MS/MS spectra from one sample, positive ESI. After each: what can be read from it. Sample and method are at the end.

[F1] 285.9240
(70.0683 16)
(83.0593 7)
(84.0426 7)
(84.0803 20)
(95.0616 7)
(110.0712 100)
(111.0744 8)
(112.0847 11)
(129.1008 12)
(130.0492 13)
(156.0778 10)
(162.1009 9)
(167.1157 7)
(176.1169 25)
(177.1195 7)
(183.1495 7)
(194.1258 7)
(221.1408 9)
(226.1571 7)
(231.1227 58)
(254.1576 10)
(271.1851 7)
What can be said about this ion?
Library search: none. Formula: undetermined. Low-mass fragments fit 84.0803 C5H10N+. Often a marker: 84.0803 (lysine or pipecolate immonium); isomers are possible. RT = 53 s

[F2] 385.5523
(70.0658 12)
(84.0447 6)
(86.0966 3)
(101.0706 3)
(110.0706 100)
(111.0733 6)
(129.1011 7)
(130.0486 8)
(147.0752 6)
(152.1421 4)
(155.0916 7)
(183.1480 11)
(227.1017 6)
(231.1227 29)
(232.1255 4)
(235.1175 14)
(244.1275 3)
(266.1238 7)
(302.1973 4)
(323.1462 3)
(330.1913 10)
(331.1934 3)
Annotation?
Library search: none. Formula: undetermined. Low-mass fragments fit 110.0706 C5H8N3+, 84.0447 C4H6NO+, 70.0658 C4H8N+. Often a marker: 110.0706 (histidine immonium); isomers are possible. RT = 59 s

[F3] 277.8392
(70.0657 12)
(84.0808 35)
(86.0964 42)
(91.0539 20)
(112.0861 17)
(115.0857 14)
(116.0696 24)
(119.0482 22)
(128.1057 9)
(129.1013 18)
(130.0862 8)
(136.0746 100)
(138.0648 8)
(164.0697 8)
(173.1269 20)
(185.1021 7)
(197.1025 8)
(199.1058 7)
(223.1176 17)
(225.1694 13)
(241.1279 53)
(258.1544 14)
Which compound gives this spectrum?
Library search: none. Formula: undetermined. Low-mass fragments fit 70.0657 C4H8N+. RT = 47 s

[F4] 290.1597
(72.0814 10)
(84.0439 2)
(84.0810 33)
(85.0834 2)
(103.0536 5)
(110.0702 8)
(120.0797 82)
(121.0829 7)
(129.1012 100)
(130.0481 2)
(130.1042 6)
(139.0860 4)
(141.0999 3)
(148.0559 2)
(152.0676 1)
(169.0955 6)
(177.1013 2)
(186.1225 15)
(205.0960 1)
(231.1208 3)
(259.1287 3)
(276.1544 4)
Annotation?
Tentative composition C13H24NO6+. This spectrum alone may not be enough to confirm it. RT = 64 s

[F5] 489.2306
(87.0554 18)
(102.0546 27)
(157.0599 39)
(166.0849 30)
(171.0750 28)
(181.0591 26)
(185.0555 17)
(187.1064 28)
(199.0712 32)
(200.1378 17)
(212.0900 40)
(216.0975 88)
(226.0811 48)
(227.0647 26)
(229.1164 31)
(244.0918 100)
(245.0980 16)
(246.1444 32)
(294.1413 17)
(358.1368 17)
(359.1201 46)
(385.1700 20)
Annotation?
Tentatively CCC(C)C(NC(=O)C(CC(N)=O)NC(=O)C(CCC(=O)O)NC(=O)C(N)CC(N)=O)C(=O)O or a related isomer (C19H32N6O9, [M+H]+). RT = 62 s.
Possible structures for C19H32N6O9 [M+H]+ (probability): CCC(C)C(NC(=O)C(CC(N)=O)NC(=O)C(CCC(=O)O)NC(=O)C(N)CC(N)=O)C(=O)O 25%; CC(C)CC(NC(=O)C(CC(N)=O)NC(=O)C(CCC(=O)O)NC(=O)C(N)CC(N)=O)C(=O)O (in silico) 8%; something else 67%
Assigned peaks: m/z 87.0554 C3H7N2O+; m/z 102.0546 C4H8NO2+; m/z 157.0599 C6H9N2O3+; m/z 166.0849 C7H10N4O+•; m/z 171.0750 C5H9N5O2+•; m/z 185.0555 C7H9N2O4+; m/z 199.0712 C8H11N2O4+; m/z 216.0975 C8H14N3O4+; m/z 229.1164 C8H15N5O3+•; m/z 244.0918 C9H14N3O5+; m/z 246.1444 C10H20N3O4+; m/z 294.1413 C9H20N5O6+; m/z 358.1368 C13H20N5O7+; m/z 359.1201 C13H19N4O8+

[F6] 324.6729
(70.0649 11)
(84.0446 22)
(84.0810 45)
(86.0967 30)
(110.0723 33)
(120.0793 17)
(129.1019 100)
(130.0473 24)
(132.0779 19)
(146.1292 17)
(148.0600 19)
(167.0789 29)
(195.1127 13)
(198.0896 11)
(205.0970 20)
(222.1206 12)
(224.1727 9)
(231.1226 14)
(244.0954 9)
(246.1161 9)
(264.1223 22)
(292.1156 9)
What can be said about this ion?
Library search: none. Formula: undetermined. Low-mass fragments fit 86.0967 C5H12N+, 84.0810 C5H10N+, 84.0446 C4H6NO+, 70.0649 C4H8N+. Often a marker: 86.0967 (leucine or isoleucine immonium), 84.0810 (lysine or pipecolate immonium), 84.0446 (glutamate or glutamine fragment); isomers are possible. RT = 40 s

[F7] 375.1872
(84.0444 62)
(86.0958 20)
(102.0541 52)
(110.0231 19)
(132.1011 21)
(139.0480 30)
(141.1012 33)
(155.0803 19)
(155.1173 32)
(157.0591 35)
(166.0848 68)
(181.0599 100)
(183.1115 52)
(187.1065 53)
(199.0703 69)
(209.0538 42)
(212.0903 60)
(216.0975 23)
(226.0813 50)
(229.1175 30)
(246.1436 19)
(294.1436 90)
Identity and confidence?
Tentatively Glu-Asn-Leu, CC(C)CC(NC(=O)C(CC(N)=O)NC(=O)C(N)CCC(=O)O)C(=O)O or a related isomer (C15H26N4O7, [M+H]+). RT = 56 s.
Possible structures for C15H26N4O7 [M+H]+ (probability): Glu-Asn-Leu, CC(C)CC(NC(=O)C(CC(N)=O)NC(=O)C(N)CCC(=O)O)C(=O)O 21%; Glu-Asn-Ile, CCC(C)C(NC(=O)C(CC(N)=O)NC(=O)C(N)CCC(=O)O)C(=O)O 7%; something else 72%
Assigned peaks: m/z 84.0444 C4H6NO+; m/z 86.0958 C5H12N+; m/z 102.0541 C4H8NO2+; m/z 110.0231 C5H4NO2+; m/z 132.1011 C6H14NO2+; m/z 141.1012 C7H13N2O+; m/z 155.1173 C8H15N2O+; m/z 166.0848 C7H10N4O+•; m/z 181.0599 C8H9N2O3+; m/z 187.1065 C8H15N2O3+; m/z 199.0703 C8H11N2O4+; m/z 216.0975 C8H14N3O4+; m/z 226.0813 C9H12N3O4+; m/z 229.1175 C10H17N2O4+; m/z 246.1436 C10H20N3O4+; m/z 294.1436 C14H20N3O4+ loss of CH7NO3

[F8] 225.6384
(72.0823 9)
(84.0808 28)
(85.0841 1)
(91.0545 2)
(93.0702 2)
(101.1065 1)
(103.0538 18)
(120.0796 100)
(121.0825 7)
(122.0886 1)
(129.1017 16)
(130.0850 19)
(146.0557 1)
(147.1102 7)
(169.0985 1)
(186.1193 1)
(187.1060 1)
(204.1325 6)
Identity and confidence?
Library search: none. Formula: undetermined. RT = 51 s

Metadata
Source given for the study: food metagenome
MS platform: maXis
Sample metadata: method: C18 reverse phase UHPLC, ESI positive, Bruker maXis impact HD; extract: ethanol-water (19:1); material: Cheese_cow_semi_hard_or_soft; setting: solid material, frozen
Data set: GFOP - Food - Beverage - Data set 1
